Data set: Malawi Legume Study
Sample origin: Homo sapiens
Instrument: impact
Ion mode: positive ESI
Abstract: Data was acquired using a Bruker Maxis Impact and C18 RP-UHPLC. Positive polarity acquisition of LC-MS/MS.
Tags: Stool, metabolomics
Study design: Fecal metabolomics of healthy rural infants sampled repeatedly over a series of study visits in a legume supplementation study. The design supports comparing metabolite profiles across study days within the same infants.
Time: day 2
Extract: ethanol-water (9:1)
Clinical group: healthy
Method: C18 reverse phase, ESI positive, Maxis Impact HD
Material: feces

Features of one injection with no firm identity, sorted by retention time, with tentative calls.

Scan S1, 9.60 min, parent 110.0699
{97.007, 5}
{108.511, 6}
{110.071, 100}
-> Ion formula C5H8N3+; adduct and structure open. A better scan would help confirm this.

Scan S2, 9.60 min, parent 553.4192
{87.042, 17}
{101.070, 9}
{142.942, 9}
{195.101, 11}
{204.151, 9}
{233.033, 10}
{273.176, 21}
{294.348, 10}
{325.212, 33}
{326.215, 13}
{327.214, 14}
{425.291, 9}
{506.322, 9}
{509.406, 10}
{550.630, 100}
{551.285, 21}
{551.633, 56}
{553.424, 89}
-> Tentative composition C34H58NaO4+. A better scan would help confirm this. Some main peaks are unassigned, so the spectrum may be mixed.

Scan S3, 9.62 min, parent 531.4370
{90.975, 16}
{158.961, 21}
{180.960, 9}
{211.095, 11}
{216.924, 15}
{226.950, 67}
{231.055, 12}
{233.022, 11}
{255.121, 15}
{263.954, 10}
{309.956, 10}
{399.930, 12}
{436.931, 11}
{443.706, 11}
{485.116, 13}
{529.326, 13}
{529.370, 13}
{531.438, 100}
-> Tentative composition C32H60NaO4+. Another ion of the same compound would help confirm this.

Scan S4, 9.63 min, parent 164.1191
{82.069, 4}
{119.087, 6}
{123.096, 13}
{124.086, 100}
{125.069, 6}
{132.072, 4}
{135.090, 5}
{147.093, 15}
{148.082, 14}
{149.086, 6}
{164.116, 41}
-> Ion C9H14N3+, likely [M+H]+ of C9H13N3; structure open.
Assigned peaks: 164.116: precursor; 147.093: C9H11N2+; 135.090: C8H11N2+; 124.086: C6H10N3+

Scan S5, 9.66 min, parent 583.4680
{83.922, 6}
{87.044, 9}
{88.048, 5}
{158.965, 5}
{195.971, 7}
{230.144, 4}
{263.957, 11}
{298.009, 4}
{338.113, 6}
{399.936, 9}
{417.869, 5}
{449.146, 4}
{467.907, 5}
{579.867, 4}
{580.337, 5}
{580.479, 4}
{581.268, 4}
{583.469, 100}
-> Tentative composition C36H64NaO4+. Another ion of the same compound would help confirm this.

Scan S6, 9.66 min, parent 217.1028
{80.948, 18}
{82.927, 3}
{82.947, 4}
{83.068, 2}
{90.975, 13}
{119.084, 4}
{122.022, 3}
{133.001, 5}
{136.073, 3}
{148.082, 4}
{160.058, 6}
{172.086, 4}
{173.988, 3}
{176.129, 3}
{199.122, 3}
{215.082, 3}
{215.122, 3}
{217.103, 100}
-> Reads as inorganic or metal-containing ion. A better scan would help confirm this.

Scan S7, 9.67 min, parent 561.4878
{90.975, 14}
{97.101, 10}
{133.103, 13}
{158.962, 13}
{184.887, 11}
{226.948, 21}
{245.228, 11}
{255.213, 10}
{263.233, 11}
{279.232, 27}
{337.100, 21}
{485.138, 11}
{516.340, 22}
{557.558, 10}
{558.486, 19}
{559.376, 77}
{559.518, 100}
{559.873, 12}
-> Ion formula C36H65O4+; adduct and structure open. A better scan would help confirm this. Some main peaks are unassigned, so the spectrum may be mixed.

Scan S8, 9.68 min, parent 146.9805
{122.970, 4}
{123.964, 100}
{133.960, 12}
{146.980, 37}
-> Reads as inorganic or metal-containing ion.

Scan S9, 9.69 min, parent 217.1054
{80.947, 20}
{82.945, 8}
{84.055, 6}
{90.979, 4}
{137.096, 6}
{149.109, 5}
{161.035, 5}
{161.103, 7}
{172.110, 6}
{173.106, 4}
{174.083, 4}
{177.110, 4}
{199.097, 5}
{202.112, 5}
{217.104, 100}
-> Reads as inorganic or metal-containing ion. A better scan would help confirm this.

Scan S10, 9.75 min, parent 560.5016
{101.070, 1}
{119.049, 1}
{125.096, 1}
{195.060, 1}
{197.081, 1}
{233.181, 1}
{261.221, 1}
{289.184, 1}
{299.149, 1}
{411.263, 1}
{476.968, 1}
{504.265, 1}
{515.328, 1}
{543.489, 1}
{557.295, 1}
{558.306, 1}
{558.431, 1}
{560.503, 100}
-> Tentative composition C36H66NO3+. A better scan would help confirm this.

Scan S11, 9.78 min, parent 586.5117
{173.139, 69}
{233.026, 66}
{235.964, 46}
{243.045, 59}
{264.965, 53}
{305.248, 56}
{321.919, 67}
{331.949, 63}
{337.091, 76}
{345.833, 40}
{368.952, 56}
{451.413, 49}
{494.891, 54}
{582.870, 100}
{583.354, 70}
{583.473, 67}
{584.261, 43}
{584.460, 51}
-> Tentative composition C36H69NNaO3+. Another ion of the same compound would help confirm this.

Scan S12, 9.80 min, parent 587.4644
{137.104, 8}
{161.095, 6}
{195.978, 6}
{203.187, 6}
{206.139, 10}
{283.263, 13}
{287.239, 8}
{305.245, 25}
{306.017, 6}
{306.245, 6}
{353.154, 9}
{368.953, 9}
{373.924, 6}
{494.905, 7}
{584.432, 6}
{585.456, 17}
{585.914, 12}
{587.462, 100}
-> Tentative composition C37H63O5+. A better scan would help confirm this.

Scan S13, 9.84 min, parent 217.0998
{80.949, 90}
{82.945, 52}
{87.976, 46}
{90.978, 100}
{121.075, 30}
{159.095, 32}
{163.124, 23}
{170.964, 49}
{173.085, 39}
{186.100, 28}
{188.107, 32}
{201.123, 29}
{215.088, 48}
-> Reads as inorganic or metal-containing ion. A better scan would help confirm this.

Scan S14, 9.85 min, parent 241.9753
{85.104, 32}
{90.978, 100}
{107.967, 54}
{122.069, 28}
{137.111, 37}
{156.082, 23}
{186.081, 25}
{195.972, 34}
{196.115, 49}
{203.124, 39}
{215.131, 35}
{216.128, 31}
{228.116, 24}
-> Tentative composition C10H6Cl2NO2+. A better scan would help confirm this.

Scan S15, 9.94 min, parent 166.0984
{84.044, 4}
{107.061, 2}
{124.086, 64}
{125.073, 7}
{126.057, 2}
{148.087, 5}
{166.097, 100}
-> Ion C8H12N3O+, likely [M+H]+ of C8H11N3O; structure open.
Possible structures for C8H11N3O [M+H]+ (probability): N-(2,4-diaminophenyl)acetamide, CC(=O)Nc1ccc(N)cc1N, p=0.06; CC(=O)Nc1ccc(C)c(N)n1 (in silico), p=0.05; CC(=O)Nc1nc(N)ccc1C (in silico), p=0.04; CC(=O)Nc1cc(C)cc(N)n1 (in silico), p=0.04; not listed, p=0.81
Assigned peaks: 166.097: precursor; 148.087: C8H10N3+; 124.086: C6H10N3+; 84.044: C4H6NO+

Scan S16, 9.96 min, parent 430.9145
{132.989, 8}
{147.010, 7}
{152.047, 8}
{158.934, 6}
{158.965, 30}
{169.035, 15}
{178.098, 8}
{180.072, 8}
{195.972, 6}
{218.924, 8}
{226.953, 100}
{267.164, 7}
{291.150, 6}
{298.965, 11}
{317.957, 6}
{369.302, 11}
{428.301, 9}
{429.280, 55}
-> Reads as inorganic or metal-containing ion. A better scan would help confirm this.

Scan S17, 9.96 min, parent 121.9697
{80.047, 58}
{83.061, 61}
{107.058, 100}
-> Reads as inorganic or metal-containing ion. A better scan would help confirm this.

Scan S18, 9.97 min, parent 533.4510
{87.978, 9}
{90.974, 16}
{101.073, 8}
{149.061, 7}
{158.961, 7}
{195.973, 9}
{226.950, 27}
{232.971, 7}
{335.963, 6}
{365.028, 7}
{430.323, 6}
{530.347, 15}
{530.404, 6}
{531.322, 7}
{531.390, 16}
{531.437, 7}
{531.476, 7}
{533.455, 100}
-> Ion formula C32H62NaO4+; adduct and structure open. Another ion of the same compound would help confirm this.

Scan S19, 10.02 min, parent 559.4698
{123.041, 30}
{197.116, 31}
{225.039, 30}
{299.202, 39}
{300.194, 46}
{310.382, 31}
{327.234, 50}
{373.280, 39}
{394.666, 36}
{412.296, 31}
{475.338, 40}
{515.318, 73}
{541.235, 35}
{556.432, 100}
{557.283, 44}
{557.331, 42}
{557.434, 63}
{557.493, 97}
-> Tentative composition C36H63O4+. A better scan would help confirm this.

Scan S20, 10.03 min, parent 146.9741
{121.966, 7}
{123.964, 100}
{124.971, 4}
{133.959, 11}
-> Reads as inorganic or metal-containing ion.

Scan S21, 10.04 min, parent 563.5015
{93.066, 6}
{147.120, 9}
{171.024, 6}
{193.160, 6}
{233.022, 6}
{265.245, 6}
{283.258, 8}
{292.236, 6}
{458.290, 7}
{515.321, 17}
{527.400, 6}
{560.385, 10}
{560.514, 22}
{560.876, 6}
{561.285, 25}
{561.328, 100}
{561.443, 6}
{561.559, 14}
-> Tentative composition C36H67O4+. A better scan would help confirm this. Some main peaks are unassigned, so the spectrum may be mixed.

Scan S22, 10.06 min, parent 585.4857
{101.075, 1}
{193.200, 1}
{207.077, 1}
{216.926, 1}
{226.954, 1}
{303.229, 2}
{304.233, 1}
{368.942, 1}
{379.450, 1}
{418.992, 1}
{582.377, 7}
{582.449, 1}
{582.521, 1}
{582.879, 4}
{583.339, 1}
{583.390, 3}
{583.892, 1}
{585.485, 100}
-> Tentative composition C36H66NaO4+. A better scan would help confirm this.

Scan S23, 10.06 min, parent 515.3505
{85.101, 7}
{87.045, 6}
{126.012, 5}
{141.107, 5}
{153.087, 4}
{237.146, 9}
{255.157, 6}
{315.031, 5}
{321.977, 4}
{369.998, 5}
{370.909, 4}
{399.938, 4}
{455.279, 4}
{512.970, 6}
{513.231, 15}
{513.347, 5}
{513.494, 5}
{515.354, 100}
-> Low-mass fragments fit 87.045 C4H7O2+, 85.101 C6H13+. No confident formula. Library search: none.

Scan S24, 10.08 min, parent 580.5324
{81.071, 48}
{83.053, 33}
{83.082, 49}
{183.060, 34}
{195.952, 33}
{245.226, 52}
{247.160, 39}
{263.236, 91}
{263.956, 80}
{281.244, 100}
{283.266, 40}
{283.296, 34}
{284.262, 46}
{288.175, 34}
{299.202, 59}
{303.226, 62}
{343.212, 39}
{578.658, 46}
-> Tentative composition C36H70NO4+. A better scan would help confirm this. Some main peaks are unassigned, so the spectrum may be mixed.

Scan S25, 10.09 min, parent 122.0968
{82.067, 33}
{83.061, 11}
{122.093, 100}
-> Ion formula C8H12N+; adduct and structure open. A better scan would help confirm this.
